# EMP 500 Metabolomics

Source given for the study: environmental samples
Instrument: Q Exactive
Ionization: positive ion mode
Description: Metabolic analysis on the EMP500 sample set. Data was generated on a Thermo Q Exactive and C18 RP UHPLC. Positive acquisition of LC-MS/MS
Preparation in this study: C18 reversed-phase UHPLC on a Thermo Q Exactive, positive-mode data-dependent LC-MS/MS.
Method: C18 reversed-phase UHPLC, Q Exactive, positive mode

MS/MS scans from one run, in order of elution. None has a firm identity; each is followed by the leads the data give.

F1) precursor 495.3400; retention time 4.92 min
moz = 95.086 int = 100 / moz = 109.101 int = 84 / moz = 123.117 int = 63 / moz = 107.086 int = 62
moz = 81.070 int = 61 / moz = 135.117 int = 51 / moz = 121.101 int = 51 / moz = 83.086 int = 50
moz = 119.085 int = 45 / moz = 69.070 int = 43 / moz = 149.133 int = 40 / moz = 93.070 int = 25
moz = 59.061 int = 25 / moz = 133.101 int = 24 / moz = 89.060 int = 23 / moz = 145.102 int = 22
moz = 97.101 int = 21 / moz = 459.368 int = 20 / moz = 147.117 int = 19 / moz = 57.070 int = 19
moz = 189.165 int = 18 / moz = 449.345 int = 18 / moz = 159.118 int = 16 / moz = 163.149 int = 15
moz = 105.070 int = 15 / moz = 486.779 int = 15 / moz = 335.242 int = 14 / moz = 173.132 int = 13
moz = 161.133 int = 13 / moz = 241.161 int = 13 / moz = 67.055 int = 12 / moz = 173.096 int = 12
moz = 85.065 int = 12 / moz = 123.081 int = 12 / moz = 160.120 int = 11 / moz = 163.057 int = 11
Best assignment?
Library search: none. Tentative formulas, best first: C31H47N2OS+ 0.28. Fragments with one fitting formula: 173.132 C13H17+, 163.149 C12H19+, 161.133 C12H17+, 159.118 C12H15+, 149.133 C11H17+, 147.117 C11H15+, 145.102 C11H13+, 135.117 C10H15+, 133.101 C10H13+, 123.117 C9H15+, 123.081 C8H11O+, 121.101 C9H13+, 119.085 C9H11+, 109.101 C8H13+, 107.086 C8H11+, 105.070 C8H9+, 97.101 C7H13+, 95.086 C7H11+, 93.070 C7H9+, 89.060 C4H9O2+, 85.065 C5H9O+, 83.086 C6H11+, 81.070 C6H9+, 69.070 C5H9+, 67.055 C5H7+, 59.061 C2H7N2+, 57.070 C4H9+. Commonly read as 89.060 (polyethylene glycol unit), though other structures fit.

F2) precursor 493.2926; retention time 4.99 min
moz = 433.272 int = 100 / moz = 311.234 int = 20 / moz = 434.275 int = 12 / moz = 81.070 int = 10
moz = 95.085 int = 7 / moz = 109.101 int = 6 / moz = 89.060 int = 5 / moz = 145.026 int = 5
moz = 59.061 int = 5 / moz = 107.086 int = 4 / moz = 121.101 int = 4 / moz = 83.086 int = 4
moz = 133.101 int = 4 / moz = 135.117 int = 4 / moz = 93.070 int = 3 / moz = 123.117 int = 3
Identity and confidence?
Tentative composition C29H42NaO5+.
Peak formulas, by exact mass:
  m/z 81.070 C6H9+
  m/z 95.085 C7H11+
  m/z 107.086 C8H11+
  m/z 109.101 C8H13+
  m/z 145.026 C7H6NaO2+
  m/z 311.234 C20H32NaO+
  m/z 433.272 C27H38NaO3+ loss of C2H4O2

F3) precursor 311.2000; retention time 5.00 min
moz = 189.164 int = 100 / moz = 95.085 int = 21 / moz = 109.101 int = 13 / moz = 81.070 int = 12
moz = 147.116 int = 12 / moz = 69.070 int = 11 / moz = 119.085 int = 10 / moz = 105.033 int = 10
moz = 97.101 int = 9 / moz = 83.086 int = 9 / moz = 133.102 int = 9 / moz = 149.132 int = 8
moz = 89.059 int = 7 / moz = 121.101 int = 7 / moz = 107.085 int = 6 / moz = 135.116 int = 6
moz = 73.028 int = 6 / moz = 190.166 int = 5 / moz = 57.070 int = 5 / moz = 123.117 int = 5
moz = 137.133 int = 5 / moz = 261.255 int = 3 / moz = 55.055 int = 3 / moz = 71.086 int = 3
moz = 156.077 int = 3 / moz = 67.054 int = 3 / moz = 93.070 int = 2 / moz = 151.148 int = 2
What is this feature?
Ion C21H27O2+, likely [M+H]+ of C21H26O2; structure open.
Peak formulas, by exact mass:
  m/z 57.070 C4H9+
  m/z 69.070 C5H9+
  m/z 73.028 C3H5O2+
  m/z 81.070 C6H9+
  m/z 83.086 C6H11+
  m/z 95.085 C7H11+
  m/z 97.101 C7H13+
  m/z 105.033 C7H5O+
  m/z 107.085 C8H11+
  m/z 109.101 C8H13+
  m/z 119.085 C9H11+
  m/z 121.101 C9H13+
  m/z 123.117 C9H15+
  m/z 133.102 C10H13+
  m/z 135.116 C10H15+
  m/z 137.133 C10H17+
  m/z 147.116 C11H15+
  m/z 149.132 C11H17+
  m/z 189.164 C14H21+

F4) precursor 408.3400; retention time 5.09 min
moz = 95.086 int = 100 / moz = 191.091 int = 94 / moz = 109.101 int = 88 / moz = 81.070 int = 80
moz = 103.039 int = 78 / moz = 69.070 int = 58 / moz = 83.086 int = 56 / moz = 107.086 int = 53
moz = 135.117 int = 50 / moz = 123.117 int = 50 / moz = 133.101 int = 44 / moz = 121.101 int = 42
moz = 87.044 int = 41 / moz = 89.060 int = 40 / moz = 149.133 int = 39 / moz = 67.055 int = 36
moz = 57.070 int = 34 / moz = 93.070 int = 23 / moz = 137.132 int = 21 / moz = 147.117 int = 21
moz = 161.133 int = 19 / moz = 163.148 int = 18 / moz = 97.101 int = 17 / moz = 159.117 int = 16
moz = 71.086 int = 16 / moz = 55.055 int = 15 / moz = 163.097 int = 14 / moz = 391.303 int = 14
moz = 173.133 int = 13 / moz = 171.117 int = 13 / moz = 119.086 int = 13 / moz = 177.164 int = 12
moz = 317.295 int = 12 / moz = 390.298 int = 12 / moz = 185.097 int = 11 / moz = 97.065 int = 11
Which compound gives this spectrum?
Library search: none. No formula scored well. Fragments with one fitting formula: 173.133 C13H17+, 171.117 C13H15+, 163.148 C12H19+, 161.133 C12H17+, 159.117 C12H15+, 149.133 C11H17+, 147.117 C11H15+, 137.132 C10H17+, 135.117 C10H15+, 133.101 C10H13+, 123.117 C9H15+, 121.101 C9H13+, 119.086 C9H11+, 109.101 C8H13+, 107.086 C8H11+, 103.039 C4H7O3+, 97.101 C7H13+, 97.065 C6H9O+, 95.086 C7H11+, 93.070 C7H9+, 89.060 C4H9O2+, 87.044 C4H7O2+, 83.086 C6H11+, 81.070 C6H9+, 71.086 C5H11+, 69.070 C5H9+, 67.055 C5H7+, 57.070 C4H9+, 55.055 C4H7+. Commonly read as 89.060 (polyethylene glycol unit), though other structures fit.

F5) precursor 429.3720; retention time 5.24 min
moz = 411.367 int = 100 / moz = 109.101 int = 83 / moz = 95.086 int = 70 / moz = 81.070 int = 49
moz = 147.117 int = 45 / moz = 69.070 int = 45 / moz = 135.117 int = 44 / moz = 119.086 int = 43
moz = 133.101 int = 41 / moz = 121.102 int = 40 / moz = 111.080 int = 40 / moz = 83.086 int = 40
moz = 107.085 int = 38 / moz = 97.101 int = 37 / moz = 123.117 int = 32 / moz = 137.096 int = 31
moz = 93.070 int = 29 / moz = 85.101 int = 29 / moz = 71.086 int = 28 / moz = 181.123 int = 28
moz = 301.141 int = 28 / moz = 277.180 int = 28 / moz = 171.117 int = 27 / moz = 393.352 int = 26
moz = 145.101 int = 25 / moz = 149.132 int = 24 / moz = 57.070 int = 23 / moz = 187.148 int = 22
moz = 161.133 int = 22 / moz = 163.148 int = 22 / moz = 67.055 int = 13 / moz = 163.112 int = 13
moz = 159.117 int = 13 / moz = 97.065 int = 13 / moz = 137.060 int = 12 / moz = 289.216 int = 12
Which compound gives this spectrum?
Ion C29H49O2+, likely [M+H]+ of C29H48O2; structure open.
Peak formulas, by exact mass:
  m/z 57.070 C4H9+
  m/z 67.055 C5H7+
  m/z 69.070 C5H9+
  m/z 71.086 C5H11+
  m/z 81.070 C6H9+
  m/z 83.086 C6H11+
  m/z 85.101 C6H13+
  m/z 93.070 C7H9+
  m/z 95.086 C7H11+
  m/z 97.065 C6H9O+
  m/z 97.101 C7H13+
  m/z 107.085 C8H11+
  m/z 109.101 C8H13+
  m/z 111.080 C7H11O+
  m/z 119.086 C9H11+
  m/z 121.102 C9H13+
  m/z 123.117 C9H15+
  m/z 133.101 C10H13+
  m/z 135.117 C10H15+
  m/z 137.060 C8H9O2+
  m/z 137.096 C9H13O+
  m/z 145.101 C11H13+
  m/z 147.117 C11H15+
  m/z 149.132 C11H17+
  m/z 159.117 C12H15+
  m/z 161.133 C12H17+
  m/z 163.112 C11H15O+
  m/z 163.148 C12H19+
  m/z 171.117 C13H15+
  m/z 181.123 C11H17O2+
  m/z 187.148 C14H19+
  m/z 289.216 C19H29O2+
  m/z 393.352 C29H45+ loss of 2 H2O
Ranked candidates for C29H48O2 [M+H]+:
  CCC(CCC(C)C1CCC2C3C(=O)C=C4CC(O)CCC4(C)C3CCC12C)C(C)C, p=0.46
  Stigmastane-3,6-dione, CCC(CCC(C)C1CCC2C3CC(=O)C4CC(=O)CCC4(C)C3CCC12C)C(C)C, p=0.08
  CCC(CCC(C)C1CCC2C3C(C=O)=C4CC(O)CCC4(C)C3CCC12C)C(C)C, p=0.04
  CCC(CCC(C)C1CCC2C3C(=O)C(=O)C4CCCCC4(C)C3CCC12C)C(C)C, p=0.03
  something else, p=0.39

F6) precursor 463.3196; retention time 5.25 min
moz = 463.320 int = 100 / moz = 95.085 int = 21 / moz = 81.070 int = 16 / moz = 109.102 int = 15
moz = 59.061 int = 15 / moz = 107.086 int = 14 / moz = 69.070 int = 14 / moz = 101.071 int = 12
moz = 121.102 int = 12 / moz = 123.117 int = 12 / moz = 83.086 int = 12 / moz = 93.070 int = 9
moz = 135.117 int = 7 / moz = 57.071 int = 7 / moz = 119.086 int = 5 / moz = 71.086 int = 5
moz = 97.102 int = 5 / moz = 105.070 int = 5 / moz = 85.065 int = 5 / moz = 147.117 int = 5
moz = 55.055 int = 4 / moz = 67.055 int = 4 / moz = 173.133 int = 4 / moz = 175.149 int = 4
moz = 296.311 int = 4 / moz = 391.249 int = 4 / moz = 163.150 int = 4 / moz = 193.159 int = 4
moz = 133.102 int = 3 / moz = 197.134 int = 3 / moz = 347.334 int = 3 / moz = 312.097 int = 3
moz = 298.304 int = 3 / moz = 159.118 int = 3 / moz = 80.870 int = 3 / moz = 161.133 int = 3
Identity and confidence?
Tentative composition C29H44NaO3+. Another ion of the same compound would help confirm this.
Peak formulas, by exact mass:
  m/z 55.055 C4H7+
  m/z 57.071 C4H9+
  m/z 67.055 C5H7+
  m/z 69.070 C5H9+
  m/z 71.086 C5H11+
  m/z 81.070 C6H9+
  m/z 83.086 C6H11+
  m/z 85.065 C5H9O+
  m/z 93.070 C7H9+
  m/z 95.085 C7H11+
  m/z 97.102 C7H13+
  m/z 105.070 C8H9+
  m/z 107.086 C8H11+
  m/z 109.102 C8H13+
  m/z 119.086 C9H11+
  m/z 121.102 C9H13+
  m/z 123.117 C9H15+
  m/z 133.102 C10H13+
  m/z 135.117 C10H15+
  m/z 147.117 C11H15+
  m/z 159.118 C12H15+
  m/z 161.133 C12H17+
  m/z 173.133 C13H17+
  m/z 175.149 C13H19+
  m/z 193.159 C13H21O+
  m/z 463.320 C29H44NaO3+ (precursor)

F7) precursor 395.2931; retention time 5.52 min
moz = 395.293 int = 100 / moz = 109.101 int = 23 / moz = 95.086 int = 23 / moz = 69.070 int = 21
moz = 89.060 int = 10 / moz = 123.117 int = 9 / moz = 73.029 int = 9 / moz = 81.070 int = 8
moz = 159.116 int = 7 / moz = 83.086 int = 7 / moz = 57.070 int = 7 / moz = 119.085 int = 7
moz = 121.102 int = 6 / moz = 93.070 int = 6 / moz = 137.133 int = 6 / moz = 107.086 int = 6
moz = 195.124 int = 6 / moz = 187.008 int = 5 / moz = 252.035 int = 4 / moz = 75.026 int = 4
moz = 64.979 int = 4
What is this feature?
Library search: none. Tentative formulas, best first: C27H39O2+ 0.26. Fragments with one fitting formula: 159.116 C12H15+, 137.133 C10H17+, 123.117 C9H15+, 121.102 C9H13+, 119.085 C9H11+, 109.101 C8H13+, 107.086 C8H11+, 95.086 C7H11+, 93.070 C7H9+, 89.060 C4H9O2+, 83.086 C6H11+, 81.070 C6H9+, 73.029 C3H5O2+, 69.070 C5H9+, 57.070 C4H9+. Commonly read as 89.060 (polyethylene glycol unit), though other structures fit.

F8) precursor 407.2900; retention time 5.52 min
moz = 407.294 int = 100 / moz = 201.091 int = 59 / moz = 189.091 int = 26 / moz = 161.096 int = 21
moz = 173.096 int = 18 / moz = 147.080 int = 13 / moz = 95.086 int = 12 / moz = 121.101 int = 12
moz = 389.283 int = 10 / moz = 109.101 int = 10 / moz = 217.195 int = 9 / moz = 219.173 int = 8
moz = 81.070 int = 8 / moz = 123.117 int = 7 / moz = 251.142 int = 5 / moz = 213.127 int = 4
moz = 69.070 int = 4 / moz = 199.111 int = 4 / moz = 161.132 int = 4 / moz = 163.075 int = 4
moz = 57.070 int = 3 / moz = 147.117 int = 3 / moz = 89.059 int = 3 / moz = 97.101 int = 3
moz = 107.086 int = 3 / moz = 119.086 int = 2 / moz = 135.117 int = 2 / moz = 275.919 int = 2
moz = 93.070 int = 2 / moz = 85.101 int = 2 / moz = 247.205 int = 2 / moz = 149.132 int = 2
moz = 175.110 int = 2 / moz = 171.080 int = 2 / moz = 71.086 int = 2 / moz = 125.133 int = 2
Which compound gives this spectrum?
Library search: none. No formula scored well. Fragments with one fitting formula: 161.132 C12H17+, 123.117 C9H15+, 121.101 C9H13+, 109.101 C8H13+, 95.086 C7H11+, 81.070 C6H9+, 69.070 C5H9+.

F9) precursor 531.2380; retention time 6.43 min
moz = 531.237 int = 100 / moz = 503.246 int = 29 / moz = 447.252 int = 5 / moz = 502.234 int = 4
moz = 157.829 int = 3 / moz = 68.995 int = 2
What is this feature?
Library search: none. Tentative formulas, best first: C27H40NaO7S+ 0.27.
